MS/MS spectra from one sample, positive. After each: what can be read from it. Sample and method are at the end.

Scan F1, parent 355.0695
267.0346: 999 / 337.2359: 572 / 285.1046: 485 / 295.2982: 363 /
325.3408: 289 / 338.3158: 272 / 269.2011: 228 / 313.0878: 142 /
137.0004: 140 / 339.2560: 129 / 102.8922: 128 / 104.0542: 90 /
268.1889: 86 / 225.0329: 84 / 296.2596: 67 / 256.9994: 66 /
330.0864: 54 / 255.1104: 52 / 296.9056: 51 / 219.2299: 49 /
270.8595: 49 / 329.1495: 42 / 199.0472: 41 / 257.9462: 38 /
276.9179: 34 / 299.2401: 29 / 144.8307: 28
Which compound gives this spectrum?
Reads as siloxane background ion. This scan alone may not settle the call. Estimated probability 0.93. It comes off at 2.3 min.

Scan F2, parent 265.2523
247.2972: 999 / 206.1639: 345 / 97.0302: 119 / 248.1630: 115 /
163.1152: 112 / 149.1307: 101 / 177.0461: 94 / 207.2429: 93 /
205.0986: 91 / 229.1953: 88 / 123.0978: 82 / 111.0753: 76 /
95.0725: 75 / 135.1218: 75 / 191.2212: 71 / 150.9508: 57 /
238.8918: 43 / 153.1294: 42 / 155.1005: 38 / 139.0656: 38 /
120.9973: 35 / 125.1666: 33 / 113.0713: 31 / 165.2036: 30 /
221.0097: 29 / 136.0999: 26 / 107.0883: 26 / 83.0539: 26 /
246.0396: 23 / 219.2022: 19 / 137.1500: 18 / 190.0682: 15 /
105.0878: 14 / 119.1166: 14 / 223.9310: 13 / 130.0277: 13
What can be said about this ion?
Composition C18H33O+; not identified further. This scan alone may not settle the call. Some main peaks are unassigned, so the spectrum may be mixed. It comes off at 2.4 min.

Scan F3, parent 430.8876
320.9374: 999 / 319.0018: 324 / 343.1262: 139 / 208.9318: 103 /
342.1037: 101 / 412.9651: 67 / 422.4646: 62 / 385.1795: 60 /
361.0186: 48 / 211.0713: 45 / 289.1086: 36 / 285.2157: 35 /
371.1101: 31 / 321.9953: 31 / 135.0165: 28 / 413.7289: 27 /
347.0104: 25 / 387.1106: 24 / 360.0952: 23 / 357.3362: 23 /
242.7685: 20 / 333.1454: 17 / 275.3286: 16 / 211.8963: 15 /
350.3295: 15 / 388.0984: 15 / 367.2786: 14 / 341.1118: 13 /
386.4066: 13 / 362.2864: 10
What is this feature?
Reads as inorganic or metal-containing ion. This scan alone may not settle the call. Estimated probability 0.78. It comes off at 2.5 min.

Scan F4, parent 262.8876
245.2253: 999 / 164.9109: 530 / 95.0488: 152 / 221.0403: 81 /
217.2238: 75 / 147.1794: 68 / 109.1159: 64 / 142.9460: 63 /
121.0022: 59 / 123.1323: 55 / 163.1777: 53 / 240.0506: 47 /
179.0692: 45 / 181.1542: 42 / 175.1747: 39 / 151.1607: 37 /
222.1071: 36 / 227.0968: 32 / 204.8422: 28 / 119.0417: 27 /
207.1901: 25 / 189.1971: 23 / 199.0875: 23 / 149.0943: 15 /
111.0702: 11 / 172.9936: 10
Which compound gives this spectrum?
Reads as inorganic or metal-containing ion. This scan alone may not settle the call. Estimated probability 0.78. It comes off at 2.6 min.

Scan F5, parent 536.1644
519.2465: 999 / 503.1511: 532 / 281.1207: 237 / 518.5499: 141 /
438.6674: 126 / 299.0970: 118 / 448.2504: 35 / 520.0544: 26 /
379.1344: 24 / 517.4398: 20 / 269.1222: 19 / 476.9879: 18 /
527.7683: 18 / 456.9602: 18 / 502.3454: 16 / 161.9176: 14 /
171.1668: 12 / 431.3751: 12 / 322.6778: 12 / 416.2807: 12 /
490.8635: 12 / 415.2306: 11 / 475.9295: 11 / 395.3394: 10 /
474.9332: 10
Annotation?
Reads as siloxane background ion. This scan alone may not settle the call. Estimated probability 0.93. It comes off at 2.6 min.

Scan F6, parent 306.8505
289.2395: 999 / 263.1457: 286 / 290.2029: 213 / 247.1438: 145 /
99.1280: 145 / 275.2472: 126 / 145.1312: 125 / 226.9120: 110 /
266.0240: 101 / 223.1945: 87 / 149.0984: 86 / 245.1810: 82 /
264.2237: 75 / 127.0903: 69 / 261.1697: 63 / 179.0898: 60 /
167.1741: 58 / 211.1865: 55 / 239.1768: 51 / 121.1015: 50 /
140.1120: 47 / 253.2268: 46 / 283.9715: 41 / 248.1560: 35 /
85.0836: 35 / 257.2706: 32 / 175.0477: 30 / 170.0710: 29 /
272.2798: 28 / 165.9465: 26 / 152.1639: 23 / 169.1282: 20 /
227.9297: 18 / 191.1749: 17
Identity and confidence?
Reads as inorganic or metal-containing ion. This scan alone may not settle the call. Estimated probability 0.78. It comes off at 2.7 min.

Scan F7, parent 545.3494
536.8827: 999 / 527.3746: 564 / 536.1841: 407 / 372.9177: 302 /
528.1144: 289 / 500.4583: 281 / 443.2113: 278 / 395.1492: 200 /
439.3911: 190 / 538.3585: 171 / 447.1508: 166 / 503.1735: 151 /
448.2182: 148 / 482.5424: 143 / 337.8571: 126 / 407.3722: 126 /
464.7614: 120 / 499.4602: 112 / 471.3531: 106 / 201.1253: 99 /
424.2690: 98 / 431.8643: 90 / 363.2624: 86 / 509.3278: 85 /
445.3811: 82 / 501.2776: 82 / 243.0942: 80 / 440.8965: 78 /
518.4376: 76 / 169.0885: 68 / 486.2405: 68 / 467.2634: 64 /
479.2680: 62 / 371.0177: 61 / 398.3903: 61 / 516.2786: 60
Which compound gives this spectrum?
Best ion formula, uncertain: C31H50N2O4P+. This ion alone may not settle the call. Some main peaks are unassigned, so the spectrum may be mixed. It comes off at 2.7 min.

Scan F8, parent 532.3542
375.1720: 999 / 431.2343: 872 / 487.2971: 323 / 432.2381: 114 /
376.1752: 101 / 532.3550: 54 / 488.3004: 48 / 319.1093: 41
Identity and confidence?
Neutral losses: C2H7N to 487.2971. Tentative formulas, best first: C31H51NO4P+, score 0.19. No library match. It comes off at 2.7 min.

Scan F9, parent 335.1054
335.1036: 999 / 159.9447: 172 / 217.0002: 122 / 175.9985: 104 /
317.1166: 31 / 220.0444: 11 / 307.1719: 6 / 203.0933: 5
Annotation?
Best ion formula, uncertain: C16H19N2O4S+. This scan alone may not settle the call. It comes off at 2.8 min.

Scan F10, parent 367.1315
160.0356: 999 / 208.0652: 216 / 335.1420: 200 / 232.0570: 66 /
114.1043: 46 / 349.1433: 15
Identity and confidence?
[M+H]+ of C17H22N2O5S; best candidate, uncertain: COC(=O)C(NC(=O)Cc1ccccc1)C1NC(C(=O)O)C(C)(C)S1. This scan alone may not settle the call. Estimated probability 0.67. It comes off at 2.8 min.
Ranked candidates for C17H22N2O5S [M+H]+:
- COC(=O)C(NC(=O)Cc1ccccc1)C1NC(C(=O)O)C(C)(C)S1: 0.67
- not listed: 0.33

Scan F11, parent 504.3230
375.1717: 999 <C21H28O4P+> / 431.2340: 231 <C25H36O4P+ (loss of C4H11N)> / 319.1089: 186 <C17H20O4P+> / 487.2967: 26 /
263.0463: 19 / 376.1754: 12
Which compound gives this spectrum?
C29H47NO4P+; most likely C29H43O4P as [M+NH4]+. No structure assigned. Estimated probability 0.74. It comes off at 2.8 min.
Ranked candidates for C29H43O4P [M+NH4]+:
- CC(C)(C)c1cc2c(c(C(C)(C)C)c1)OP(=O)(O)Oc1c(cc(C(C)(C)C)cc1C(C)(C)C)C2: 0.37
- not listed: 0.63

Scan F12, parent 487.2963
375.1720: 999 <C21H28O4P+> / 319.1093: 207 <C17H20O4P+> / 376.1753: 182 / 431.2345: 161 <C25H36O4P+ (loss of C4H8)> /
432.2382: 36 / 320.1129: 31 / 263.0467: 14 / 487.2972: 10 <C29H44O4P+ (precursor)>
Annotation?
[M+H]+ of C29H43O4P; best candidate, uncertain: CC(C)(C)c1cc2c(c(C(C)(C)C)c1)OP(=O)(O)Oc1c(cc(C(C)(C)C)cc1C(C)(C)C)C2. Class: Organic phosphoric acids and derivatives. Estimated probability 0.52. It comes off at 2.8 min.
Ranked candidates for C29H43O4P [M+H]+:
- CC(C)(C)c1cc2c(c(C(C)(C)C)c1)OP(=O)(O)Oc1c(cc(C(C)(C)C)cc1C(C)(C)C)C2: 0.52
- CC(C)(C)c1ccc2c(C(C)(C)C)c1Cc1c(C(C)(C)C)ccc(c1C(C)(C)C)OP(=O)(O)O2: 0.04
- COP1(=O)Oc2c(cc(C(C)(C)C)cc2C(C)(C)C)-c2cc(C(C)(C)C)cc(C(C)(C)C)c2O1: 0.04
- CC(C)(C)c1cc2c(c(C(C)(C)C)c1)Cc1c(cc(C(C)(C)C)cc1C(C)(C)C)OP(=O)(O)O2: 0.04
- not listed: 0.36

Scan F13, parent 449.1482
337.0235: 999 <C11H15O8P2+> / 393.0861: 723 <C15H23O8P2+ (loss of C4H8)> / 260.9922: 154 <C5H11O8P2+> / 449.1500: 47 <C19H31O8P2+ (precursor)> /
163.0151: 42 <C5H8O4P+> / 147.1169: 41 <C11H15+> / 175.0157: 16 / 99.0260: 14 /
239.0462: 12 / 151.0152: 12
Identity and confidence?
[M+H]+ of C19H30O8P2; best candidate, uncertain: CC(C)(C)c1ccc(OP2(=O)OCC3(COP(=O)(O)OC3)CO2)c(C(C)(C)C)c1. Estimated probability 0.52. It comes off at 2.9 min.
Ranked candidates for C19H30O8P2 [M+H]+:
- CC(C)(C)c1ccc(OP2(=O)OCC3(COP(=O)(O)OC3)CO2)c(C(C)(C)C)c1: 0.52
- not listed: 0.48

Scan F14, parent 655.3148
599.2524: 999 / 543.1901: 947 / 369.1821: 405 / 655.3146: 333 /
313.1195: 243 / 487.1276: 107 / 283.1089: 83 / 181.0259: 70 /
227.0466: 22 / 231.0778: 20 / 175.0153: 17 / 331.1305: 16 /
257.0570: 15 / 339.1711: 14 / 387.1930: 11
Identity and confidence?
Neutral losses: C4H8 to 599.2524. Tentative formulas, best first: C40H44N2NaO5+, score 0.19. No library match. It comes off at 3.0 min.

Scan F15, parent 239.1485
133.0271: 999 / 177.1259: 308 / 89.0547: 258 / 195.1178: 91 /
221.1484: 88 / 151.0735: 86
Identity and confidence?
Composition C10H23O6+; not identified further. This scan alone may not settle the call. Some main peaks are unassigned, so the spectrum may be mixed. It comes off at 3.1 min.

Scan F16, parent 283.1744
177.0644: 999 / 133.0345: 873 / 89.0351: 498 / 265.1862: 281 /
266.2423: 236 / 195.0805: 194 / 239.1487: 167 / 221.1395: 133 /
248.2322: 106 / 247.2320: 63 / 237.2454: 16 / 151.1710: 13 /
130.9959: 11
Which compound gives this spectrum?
Composition C12H27O7+; not identified further. This scan alone may not settle the call. Some main peaks are unassigned, so the spectrum may be mixed. It comes off at 3.1 min.

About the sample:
Sample origin: Homo sapiens
Mass spectrometer: LTQ Orbitrap Velos
Sample: treatment: MERS-CoV delta4b mutant infection; material: Calu-3 2B4 cells; time: 3 hours; method: lipidomics, positive mode
Title: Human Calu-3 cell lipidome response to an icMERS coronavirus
